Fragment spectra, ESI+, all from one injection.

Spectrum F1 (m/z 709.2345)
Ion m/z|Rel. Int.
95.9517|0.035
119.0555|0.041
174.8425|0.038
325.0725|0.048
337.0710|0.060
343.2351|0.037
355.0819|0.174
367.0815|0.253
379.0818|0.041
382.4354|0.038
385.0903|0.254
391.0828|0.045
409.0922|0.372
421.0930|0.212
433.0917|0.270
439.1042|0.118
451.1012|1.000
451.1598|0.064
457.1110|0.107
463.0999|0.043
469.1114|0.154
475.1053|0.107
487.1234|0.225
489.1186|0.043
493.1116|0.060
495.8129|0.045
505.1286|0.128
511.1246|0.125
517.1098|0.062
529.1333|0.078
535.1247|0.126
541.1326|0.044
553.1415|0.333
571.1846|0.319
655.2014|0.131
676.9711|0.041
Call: Best ion formula, uncertain: C33H41O17+. Another ion of the same compound would help confirm this. Elutes at 5.2 min.
Peaks: 325.0725: C18H13O6+ | 337.0710: C19H13O6+ | 355.0819: C19H15O7+ | 367.0815: C20H15O7+ | 379.0818: C21H15O7+ | 385.0903: C20H17O8+ | 409.0922: C22H17O8+ | 439.1042: C23H19O9+ | 451.1598: C22H27O10+ | 457.1110: C23H21O10+ | 469.1114: C24H21O10+ | 487.1234: C24H23O11+ | 529.1333: C26H25O12+ | 553.1415: C21H29O17+ | 655.2014: C33H35O14+

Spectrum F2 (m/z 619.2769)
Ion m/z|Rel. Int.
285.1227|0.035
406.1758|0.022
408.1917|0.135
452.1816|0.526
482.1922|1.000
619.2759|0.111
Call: Ion C33H39N4O8+, likely [M+H]+ of C33H38N4O8; structure open. Elutes at 5.2 min.
Peaks: 408.1917: C23H26N3O4+ | 452.1816: C24H26N3O6+ | 482.1922: C25H28N3O7+ | 619.2759: C33H39N4O8+ (precursor)

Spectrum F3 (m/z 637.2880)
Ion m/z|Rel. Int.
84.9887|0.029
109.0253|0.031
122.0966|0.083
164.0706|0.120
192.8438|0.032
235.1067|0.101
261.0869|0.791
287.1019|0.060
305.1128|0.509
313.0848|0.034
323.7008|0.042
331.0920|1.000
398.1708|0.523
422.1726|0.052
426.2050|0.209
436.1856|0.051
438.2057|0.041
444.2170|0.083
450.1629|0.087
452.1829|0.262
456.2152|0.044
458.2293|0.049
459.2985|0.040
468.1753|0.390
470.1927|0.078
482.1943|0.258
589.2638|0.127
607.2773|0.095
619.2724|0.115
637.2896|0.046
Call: Ion C33H41N4O9+, likely [M+H]+ of C33H40N4O9; structure open. This scan alone may not settle the call. Elutes at 5.2 min.
Peaks: 122.0966: C8H12N+ | 164.0706: C9H10NO2+ | 235.1067: C12H15N2O3+ | 261.0869: C13H13N2O4+ | 287.1019: C15H15N2O4+ | 305.1128: C15H17N2O5+ | 331.0920: C16H15N2O6+ | 398.1708: C21H24N3O5+ | 422.1726: C23H24N3O5+ | 436.1856: C24H26N3O5+ | 438.2057: C29H28NO3+ | 444.2170: C28H30NO4+ | 452.1829: C24H26N3O6+ | 458.2293: C24H32N3O6+ | 468.1753: C24H26N3O7+ | 470.1927: C24H28N3O7+ | 589.2638: C32H37N4O7+ | 607.2773: C32H39N4O8+ | 637.2896: C33H41N4O9+ (precursor)

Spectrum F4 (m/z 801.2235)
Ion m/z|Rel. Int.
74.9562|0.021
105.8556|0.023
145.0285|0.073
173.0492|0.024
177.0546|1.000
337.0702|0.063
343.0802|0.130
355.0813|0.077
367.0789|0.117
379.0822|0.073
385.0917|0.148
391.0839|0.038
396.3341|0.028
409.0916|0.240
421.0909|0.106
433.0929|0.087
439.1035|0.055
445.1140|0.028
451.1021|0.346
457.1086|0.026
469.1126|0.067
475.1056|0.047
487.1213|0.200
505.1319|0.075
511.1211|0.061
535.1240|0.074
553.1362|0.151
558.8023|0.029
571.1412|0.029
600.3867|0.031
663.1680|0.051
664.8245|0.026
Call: [M+H]+ of C38H40O19; a weak lead is COc1cc(C=CC(=O)OC2C(c3c(O)c(C4OC(CO)C(O)C(O)C4O)c(O)c4c(=O)cc(-c5ccc(O)c(OC)c5)oc34)OC(CO)C(O)C2O)ccc1O or something close to it. Likely class: Flavonoids. Elutes at 5.2 min.
Candidates for C38H40O19 [M+H]+, with the chance of each: 0.18 COc1cc(C=CC(=O)OC2C(c3c(O)c(C4OC(CO)C(O)C(O)C4O)c(O)c4c(=O)cc(-c5ccc(O)c(OC)c5)oc34)OC(CO)C(O)C2O)ccc1O | 0.14 COc1cc(C=CC(=O)OC2C(c3c(O)c(C4OC(CO)C(O)C(O)C4O)c4oc(-c5ccc(O)c(OC)c5)cc(=O)c4c3O)OC(CO)C(O)C2O)ccc1O | 0.68 not listed
Peaks: 145.0285: C9H5O2+ | 177.0546: C10H9O3+ | 337.0702: C19H13O6+ | 343.0802: C18H15O7+ | 355.0813: C19H15O7+ | 379.0822: C21H15O7+ | 385.0917: C20H17O8+ | 409.0916: C22H17O8+ | 421.0909: C23H17O8+ | 433.0929: C24H17O8+ | 439.1035: C23H19O9+ | 451.1021: C24H19O9+ | 469.1126: C24H21O10+ | 487.1213: C24H23O11+ | 505.1319: C24H25O12+ | 535.1240: C28H23O11+ | 553.1362: C28H25O12+ | 663.1680: C34H31O14+

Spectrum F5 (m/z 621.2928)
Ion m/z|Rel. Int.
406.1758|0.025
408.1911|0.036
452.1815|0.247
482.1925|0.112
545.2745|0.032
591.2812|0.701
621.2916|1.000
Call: Ion C32H45O12+, likely [M+H]+ of C32H44O12; structure open. This scan alone may not settle the call. Elutes at 5.2 min.
Candidates for C32H44O12 [M+H]+, with the chance of each: 0.07 Lanceotoxin A, CC(=O)OC12CCC3C(CCC4(C)C(c5ccc(=O)oc5)CCC34O)C1(C=O)CCC(OC(=O)C(O)C(O)C(O)C(C)O)C2 | 0.04 CC(=O)OC1C(O)C(CO)OC(OC2CCC3(C=O)C4CCC5(C)C(c6ccc(=O)oc6)CCC5(O)C4CCC3(O)C2)C1O (in silico) | 0.89 not listed
Peaks: 545.2745: C30H41O9+ | 591.2812: C31H43O11+ | 621.2916: C32H45O12+ (precursor)

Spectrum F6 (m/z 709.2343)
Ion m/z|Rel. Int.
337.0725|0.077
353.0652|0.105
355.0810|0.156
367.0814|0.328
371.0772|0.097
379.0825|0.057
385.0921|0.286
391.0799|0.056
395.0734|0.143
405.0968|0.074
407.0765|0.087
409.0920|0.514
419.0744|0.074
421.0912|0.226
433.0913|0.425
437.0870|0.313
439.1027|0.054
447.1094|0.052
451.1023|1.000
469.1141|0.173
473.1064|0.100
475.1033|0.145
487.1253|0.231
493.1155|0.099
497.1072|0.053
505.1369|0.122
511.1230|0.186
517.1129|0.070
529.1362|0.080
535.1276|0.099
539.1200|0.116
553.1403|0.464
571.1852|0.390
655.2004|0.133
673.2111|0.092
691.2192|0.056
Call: Best ion formula, uncertain: C33H41O17+. Another ion of the same compound would help confirm this. Elutes at 5.2 min.
Peaks: 337.0725: C19H13O6+ | 353.0652: C19H13O7+ | 355.0810: C19H15O7+ | 367.0814: C20H15O7+ | 371.0772: C19H15O8+ | 379.0825: C21H15O7+ | 385.0921: C20H17O8+ | 409.0920: C22H17O8+ | 439.1027: C23H19O9+ | 469.1141: C24H21O10+ | 473.1064: C23H21O11+ | 487.1253: C24H23O11+ | 505.1369: C24H25O12+ | 529.1362: C26H25O12+ | 535.1276: C21H27O16+ | 553.1403: C21H29O17+ | 571.1852: C22H35O17+ | 655.2004: C33H35O14+ | 673.2111: C33H37O15+

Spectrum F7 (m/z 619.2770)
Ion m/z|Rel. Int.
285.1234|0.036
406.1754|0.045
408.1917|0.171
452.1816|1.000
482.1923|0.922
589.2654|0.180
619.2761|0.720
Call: Ion C33H39N4O8+, likely [M+H]+ of C33H38N4O8; structure open. Elutes at 5.2 min.
Peaks: 406.1754: C23H24N3O4+ | 408.1917: C23H26N3O4+ | 452.1816: C24H26N3O6+ | 482.1923: C25H28N3O7+ | 589.2654: C32H37N4O7+ | 619.2761: C33H39N4O8+ (precursor)

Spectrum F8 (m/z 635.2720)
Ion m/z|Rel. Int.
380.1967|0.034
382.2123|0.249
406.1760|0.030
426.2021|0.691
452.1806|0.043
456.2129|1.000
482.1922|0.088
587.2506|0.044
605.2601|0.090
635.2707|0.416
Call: Best ion formula, uncertain: C33H39N4O9+. This scan alone may not settle the call. Elutes at 5.2 min.
Peaks: 382.2123: C22H28N3O3+ | 426.2021: C23H28N3O5+ | 452.1806: C24H26N3O6+ | 456.2129: C24H30N3O6+ | 482.1922: C25H28N3O7+ | 587.2506: C32H35N4O7+ | 605.2601: C32H37N4O8+ | 635.2707: C33H39N4O9+ (precursor)

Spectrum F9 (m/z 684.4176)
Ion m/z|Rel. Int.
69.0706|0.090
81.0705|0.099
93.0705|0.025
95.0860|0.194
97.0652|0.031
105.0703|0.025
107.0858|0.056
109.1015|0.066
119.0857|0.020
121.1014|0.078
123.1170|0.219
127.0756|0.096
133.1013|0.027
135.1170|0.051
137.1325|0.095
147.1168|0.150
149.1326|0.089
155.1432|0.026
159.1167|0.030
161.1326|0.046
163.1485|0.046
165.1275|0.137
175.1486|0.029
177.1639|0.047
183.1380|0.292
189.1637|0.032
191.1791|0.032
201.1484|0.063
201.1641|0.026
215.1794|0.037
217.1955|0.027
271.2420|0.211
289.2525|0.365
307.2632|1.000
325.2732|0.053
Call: Best ion formula, uncertain: C32H62NO14+. Elutes at 5.2 min.
Peaks: 69.0706: C5H9+ | 81.0705: C6H9+ | 95.0860: C7H11+ | 107.0858: C8H11+ | 109.1015: C8H13+ | 121.1014: C9H13+ | 123.1170: C9H15+ | 127.0756: C7H11O2+ | 135.1170: C10H15+ | 137.1325: C10H17+ | 147.1168: C11H15+ | 149.1326: C11H17+ | 161.1326: C12H17+ | 163.1485: C12H19+ | 165.1275: C11H17O+ | 177.1639: C13H21+ | 183.1380: C11H19O2+ | 201.1484: C11H21O3+ | 271.2420: C20H31+ | 289.2525: C20H33O+ | 307.2632: C20H35O2+ | 325.2732: C20H37O3+

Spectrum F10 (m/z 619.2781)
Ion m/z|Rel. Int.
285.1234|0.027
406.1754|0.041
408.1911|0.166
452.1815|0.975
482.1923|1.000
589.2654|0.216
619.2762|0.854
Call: Ion C33H39N4O8+, likely [M+H]+ of C33H38N4O8; structure open. Elutes at 5.2 min.
Peaks: 406.1754: C23H24N3O4+ | 408.1911: C23H26N3O4+ | 452.1815: C24H26N3O6+ | 482.1923: C25H28N3O7+ | 589.2654: C32H37N4O7+ | 619.2762: C33H39N4O8+ (precursor)

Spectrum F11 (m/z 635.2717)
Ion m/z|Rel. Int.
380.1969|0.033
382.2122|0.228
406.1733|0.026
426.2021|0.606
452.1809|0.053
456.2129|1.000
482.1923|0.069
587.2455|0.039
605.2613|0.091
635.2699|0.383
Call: Best ion formula, uncertain: C33H39N4O9+. This scan alone may not settle the call. Elutes at 5.2 min.
Peaks: 382.2122: C22H28N3O3+ | 426.2021: C23H28N3O5+ | 452.1809: C24H26N3O6+ | 456.2129: C24H30N3O6+ | 482.1923: C25H28N3O7+ | 605.2613: C32H37N4O8+ | 635.2699: C33H39N4O9+ (precursor)

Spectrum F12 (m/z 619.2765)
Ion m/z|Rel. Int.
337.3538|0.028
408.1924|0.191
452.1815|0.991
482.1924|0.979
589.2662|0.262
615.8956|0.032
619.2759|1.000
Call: Ion C33H39N4O8+, likely [M+H]+ of C33H38N4O8; structure open. Elutes at 5.2 min.
Peaks: 408.1924: C23H26N3O4+ | 452.1815: C24H26N3O6+ | 482.1924: C25H28N3O7+ | 589.2662: C32H37N4O7+ | 619.2759: C33H39N4O8+ (precursor)

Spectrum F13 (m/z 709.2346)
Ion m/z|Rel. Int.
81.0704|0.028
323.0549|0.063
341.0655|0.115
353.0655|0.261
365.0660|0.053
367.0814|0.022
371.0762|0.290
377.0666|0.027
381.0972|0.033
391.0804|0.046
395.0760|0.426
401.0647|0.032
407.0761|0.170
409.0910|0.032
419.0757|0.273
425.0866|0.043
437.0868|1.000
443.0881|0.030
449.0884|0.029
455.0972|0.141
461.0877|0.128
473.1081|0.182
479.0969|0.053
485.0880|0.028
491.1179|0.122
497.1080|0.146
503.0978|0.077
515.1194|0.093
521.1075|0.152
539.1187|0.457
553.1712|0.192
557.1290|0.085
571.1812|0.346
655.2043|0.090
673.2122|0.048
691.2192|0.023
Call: Best ion formula, uncertain: C33H41O17+. Another ion of the same compound would help confirm this. Some main peaks are unassigned, so the spectrum may be mixed. Elutes at 5.2 min.

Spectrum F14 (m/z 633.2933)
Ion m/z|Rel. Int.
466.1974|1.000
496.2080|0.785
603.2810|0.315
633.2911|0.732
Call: Ion C33H45O12+, likely [M+H]+ of C33H44O12; structure open. This scan alone may not settle the call. Elutes at 5.3 min.
Peaks: 466.1974: C27H30O7+• | 496.2080: C28H32O8+• | 603.2810: C32H43O11+ | 633.2911: C33H45O12+ (precursor)

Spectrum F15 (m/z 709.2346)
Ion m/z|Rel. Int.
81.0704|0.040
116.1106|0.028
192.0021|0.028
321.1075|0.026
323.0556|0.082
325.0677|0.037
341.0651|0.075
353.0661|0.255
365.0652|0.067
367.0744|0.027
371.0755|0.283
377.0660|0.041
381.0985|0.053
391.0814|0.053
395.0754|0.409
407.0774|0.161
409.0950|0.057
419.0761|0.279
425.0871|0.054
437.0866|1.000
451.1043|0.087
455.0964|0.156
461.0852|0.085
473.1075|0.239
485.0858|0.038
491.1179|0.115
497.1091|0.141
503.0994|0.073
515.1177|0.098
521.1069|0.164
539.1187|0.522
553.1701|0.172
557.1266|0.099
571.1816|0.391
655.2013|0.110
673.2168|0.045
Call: The ion is C33H41O17+. Another ion of the same compound would help confirm this. Some main peaks are unassigned, so the spectrum may be mixed. Elutes at 5.3 min.

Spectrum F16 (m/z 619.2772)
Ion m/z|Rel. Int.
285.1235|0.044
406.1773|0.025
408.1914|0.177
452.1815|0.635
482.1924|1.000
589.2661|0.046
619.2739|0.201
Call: Ion C33H39N4O8+, likely [M+H]+ of C33H38N4O8; structure open. Elutes at 5.3 min.
Peaks: 285.1235: C16H17N2O3+ | 408.1914: C23H26N3O4+ | 452.1815: C24H26N3O6+ | 482.1924: C25H28N3O7+ | 589.2661: C32H37N4O7+ | 619.2739: C33H39N4O8+ (precursor)

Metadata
Organism: Welwitschia mirabilis
Mass spectrometer: Orbitrap Fusion
Material: leaf
Setting: botanical garden, adult live plants
Data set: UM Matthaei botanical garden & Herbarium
